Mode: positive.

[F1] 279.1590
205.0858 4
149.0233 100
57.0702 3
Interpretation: C16H23O4+; most likely C16H22O4 as [M+H]+. No structure assigned. Likely class: Benzene and substituted derivatives. Eluted at 6.3 min. CE 22.5.
Structure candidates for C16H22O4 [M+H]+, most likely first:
- Dibutyl phthalate, CCCCOC(=O)c1ccccc1C(=O)OCCCC (0.44)
- Diisobutyl phthalate, CC(C)COC(=O)c1ccccc1C(=O)OCC(C)C (0.08)
- Butyl isobutyl phthalate, CCCCOC(=O)c1ccccc1C(=O)OCC(C)C (0.06)
- Octyl hydrogen phthalate, CCCCCCCCOC(=O)c1ccccc1C(=O)O (0.05)
- other (0.37)
Peaks:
- 149.0233 = C8H5O3+ (loss of C8H18O)

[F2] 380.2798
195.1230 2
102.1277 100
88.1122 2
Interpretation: Tentative composition C22H38NO4+. This scan alone may not settle the call. Eluted at 6.4 min. CE 22.5.
Peaks:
- 102.1277 = C6H16N+

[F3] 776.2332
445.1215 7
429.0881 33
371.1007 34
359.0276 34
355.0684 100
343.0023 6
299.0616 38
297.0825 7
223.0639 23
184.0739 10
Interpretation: Reads as siloxane background ion. Eluted at 6.4 min. CE 22.5.

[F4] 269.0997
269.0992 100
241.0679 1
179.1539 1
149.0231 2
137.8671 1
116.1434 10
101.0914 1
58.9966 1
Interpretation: Losses from the precursor: C2H4 to 241.0679. Eluted at 6.4 min. CE 22.5.

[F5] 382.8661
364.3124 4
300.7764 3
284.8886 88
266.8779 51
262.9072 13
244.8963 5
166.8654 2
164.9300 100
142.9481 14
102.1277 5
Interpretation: Reads as inorganic or metal-containing ion. Eluted at 6.4 min. CE 22.5.

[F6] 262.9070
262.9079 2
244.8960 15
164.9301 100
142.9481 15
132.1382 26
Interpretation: Reads as inorganic or metal-containing ion. Eluted at 6.4 min. CE 22.5.

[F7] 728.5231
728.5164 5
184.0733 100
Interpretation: C40H75NO8P+; most likely C40H74NO8P as [M+H]+. No structure assigned. Eluted at 6.4 min. CE 22.5.
Peaks:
- 728.5164 = precursor
- 184.0733 = C5H15NO4P+

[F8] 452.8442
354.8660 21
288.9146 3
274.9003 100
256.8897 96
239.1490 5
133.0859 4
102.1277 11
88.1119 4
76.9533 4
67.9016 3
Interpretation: Reads as inorganic or metal-containing ion. Eluted at 6.4 min. CE 22.5.

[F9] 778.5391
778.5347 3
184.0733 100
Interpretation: C44H77NO8P+; most likely C44H76NO8P as [M+H]+. No structure assigned. Eluted at 6.4 min. CE 22.5.
Peaks:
- 778.5347 = precursor
- 184.0733 = C5H15NO4P+

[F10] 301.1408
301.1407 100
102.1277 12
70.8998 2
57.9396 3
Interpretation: Composition C16H22NaO4+; not identified further. Another ion of the same compound would help confirm this. Eluted at 6.5 min. CE 22.5.

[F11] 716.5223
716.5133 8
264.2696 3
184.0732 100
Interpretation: Tentative composition C39H75NO8P+. Eluted at 6.5 min. CE 22.5.
Peaks:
- 184.0732 = C5H15NO4P+

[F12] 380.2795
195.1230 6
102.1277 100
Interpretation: Tentative composition C22H38NO4+. This scan alone may not settle the call. Eluted at 6.5 min. CE 22.5.
Peaks:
- 102.1277 = C6H16N+

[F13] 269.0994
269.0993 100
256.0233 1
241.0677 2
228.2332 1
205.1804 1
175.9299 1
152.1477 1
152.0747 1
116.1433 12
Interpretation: Losses from the precursor: C2H4 to 241.0677. Eluted at 6.5 min. CE 22.5.

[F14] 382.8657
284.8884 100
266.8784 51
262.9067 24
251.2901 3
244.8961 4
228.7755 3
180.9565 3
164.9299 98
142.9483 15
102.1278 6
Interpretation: Reads as inorganic or metal-containing ion. Eluted at 6.5 min. CE 22.5.

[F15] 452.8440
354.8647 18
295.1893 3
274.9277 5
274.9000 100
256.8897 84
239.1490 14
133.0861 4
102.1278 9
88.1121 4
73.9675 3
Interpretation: Reads as inorganic or metal-containing ion. Eluted at 6.6 min. CE 22.5.

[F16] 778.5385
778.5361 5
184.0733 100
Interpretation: C44H77NO8P+; most likely C44H76NO8P as [M+H]+. No structure assigned. Eluted at 6.6 min. CE 22.5.
Peaks:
- 778.5361 = precursor
- 184.0733 = C5H15NO4P+

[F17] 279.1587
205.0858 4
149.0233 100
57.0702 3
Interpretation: C16H23O4+; most likely C16H22O4 as [M+H]+. No structure assigned. Likely class: Benzene and substituted derivatives. Eluted at 6.6 min. CE 22.5.
Structure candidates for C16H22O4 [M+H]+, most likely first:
- Dibutyl phthalate, CCCCOC(=O)c1ccccc1C(=O)OCCCC (0.44)
- Diisobutyl phthalate, CC(C)COC(=O)c1ccccc1C(=O)OCC(C)C (0.09)
- Butyl isobutyl phthalate, CCCCOC(=O)c1ccccc1C(=O)OCC(C)C (0.05)
- Octyl hydrogen phthalate, CCCCCCCCOC(=O)c1ccccc1C(=O)O (0.05)
- other (0.37)
Peaks:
- 149.0233 = C8H5O3+ (loss of C8H18O)

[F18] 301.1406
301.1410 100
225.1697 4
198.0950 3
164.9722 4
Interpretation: Composition C16H22NaO4+; not identified further. Another ion of the same compound would help confirm this. Eluted at 6.6 min. CE 22.5.

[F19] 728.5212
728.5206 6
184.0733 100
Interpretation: C40H75NO8P+; most likely C40H74NO8P as [M+H]+. No structure assigned. Likely class: Glycerophospholipids. This scan alone may not settle the call. Eluted at 6.7 min. CE 22.5.
Peaks:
- 728.5206 = precursor
- 184.0733 = C5H15NO4P+

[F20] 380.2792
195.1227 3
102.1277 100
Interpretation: Tentative composition C22H38NO4+. This scan alone may not settle the call. Eluted at 6.7 min. CE 22.5.
Peaks:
- 102.1277 = C6H16N+

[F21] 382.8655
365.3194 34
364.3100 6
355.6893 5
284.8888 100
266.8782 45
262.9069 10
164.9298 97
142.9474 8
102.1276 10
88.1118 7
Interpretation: Reads as inorganic or metal-containing ion. Eluted at 6.7 min. CE 22.5.

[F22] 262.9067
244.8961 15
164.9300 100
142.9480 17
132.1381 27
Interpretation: Reads as inorganic or metal-containing ion. Eluted at 6.7 min. CE 22.5.

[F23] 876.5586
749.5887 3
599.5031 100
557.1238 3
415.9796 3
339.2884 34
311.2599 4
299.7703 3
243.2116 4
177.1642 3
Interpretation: Tentative composition C45H83NO13P+. This scan alone may not settle the call. Eluted at 6.7 min. CE 22.5.
Peaks:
- 599.5031 = C39H67O4+
- 339.2884 = C21H39O3+
- 243.2116 = C18H27+

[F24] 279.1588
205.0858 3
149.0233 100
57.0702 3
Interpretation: C16H23O4+; most likely C16H22O4 as [M+H]+. No structure assigned. Eluted at 6.7 min. CE 22.5.
Structure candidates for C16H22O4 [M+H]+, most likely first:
- Dibutyl phthalate, CCCCOC(=O)c1ccccc1C(=O)OCCCC (0.44)
- Diisobutyl phthalate, CC(C)COC(=O)c1ccccc1C(=O)OCC(C)C (0.08)
- Butyl isobutyl phthalate, CCCCOC(=O)c1ccccc1C(=O)OCC(C)C (0.05)
- Octyl hydrogen phthalate, CCCCCCCCOC(=O)c1ccccc1C(=O)O (0.04)
- other (0.39)
Peaks:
- 149.0233 = C8H5O3+ (loss of C8H18O)

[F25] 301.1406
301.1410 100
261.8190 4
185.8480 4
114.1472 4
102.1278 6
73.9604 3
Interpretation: Composition C16H22NaO4+; not identified further. Another ion of the same compound would help confirm this. Eluted at 6.7 min. CE 22.5.

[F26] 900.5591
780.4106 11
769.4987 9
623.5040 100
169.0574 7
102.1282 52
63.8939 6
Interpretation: Tentative composition C47H83NO13P+. Eluted at 6.8 min. CE 22.5.
Peaks:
- 769.4987 = C42H74O10P+ (loss of C5H9NO3)

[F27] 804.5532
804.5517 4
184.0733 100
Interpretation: Tentative composition C46H79NO8P+. Eluted at 6.8 min. CE 22.5.
Peaks:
- 804.5517 = precursor
- 184.0733 = C5H15NO4P+

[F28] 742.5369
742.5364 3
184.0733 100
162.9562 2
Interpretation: Tentative composition C41H77NO8P+. Eluted at 6.8 min. CE 22.5.
Peaks:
- 742.5364 = precursor
- 184.0733 = C5H15NO4P+

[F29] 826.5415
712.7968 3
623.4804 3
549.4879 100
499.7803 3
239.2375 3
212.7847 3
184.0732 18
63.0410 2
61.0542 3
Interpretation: Likely the lipid PI 32:1 (C41H77O13P, [M+NH4]+). Eluted at 6.8 min. CE 22.5.
Peaks:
- 549.4879 = C35H65O4+
- 184.0732 = C5H15NO4P+

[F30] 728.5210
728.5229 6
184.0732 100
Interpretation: C40H75NO8P+; most likely C40H74NO8P as [M+H]+. No structure assigned. Eluted at 6.8 min. CE 22.5.
Peaks:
- 728.5229 = precursor
- 184.0732 = C5H15NO4P+

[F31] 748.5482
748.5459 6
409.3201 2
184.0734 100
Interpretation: A weak lead: PS O-34:1, C40H78NO9P, [M+H]+. Eluted at 6.8 min. CE 22.5.
Peaks:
- 748.5459 = precursor
- 184.0734 = C5H15NO4P+

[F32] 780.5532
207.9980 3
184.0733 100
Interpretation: C44H79NO8P+; most likely C44H78NO8P as [M+H]+. No structure assigned. Eluted at 6.8 min. CE 22.5.
Peaks:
- 184.0733 = C5H15NO4P+

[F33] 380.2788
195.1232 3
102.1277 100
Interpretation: Tentative composition C22H38NO4+. This scan alone may not settle the call. Eluted at 6.8 min. CE 22.5.
Peaks:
- 102.1277 = C6H16N+

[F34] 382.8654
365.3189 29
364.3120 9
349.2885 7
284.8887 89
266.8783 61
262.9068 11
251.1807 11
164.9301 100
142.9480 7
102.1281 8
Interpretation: Reads as inorganic or metal-containing ion. Eluted at 6.9 min. CE 22.5.

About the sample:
Organism: Homo sapiens
Instrument: Thermo Q Exactive Orbitrap
This injection: time: 24 h; method: Reversed phase; Acquity CSH C18 (100 x 2.1mm, 1.7um); treatment: desaturase inhibitor; strain: HepG2; material: HepG2 cells; variable: SDC_i
Dataset: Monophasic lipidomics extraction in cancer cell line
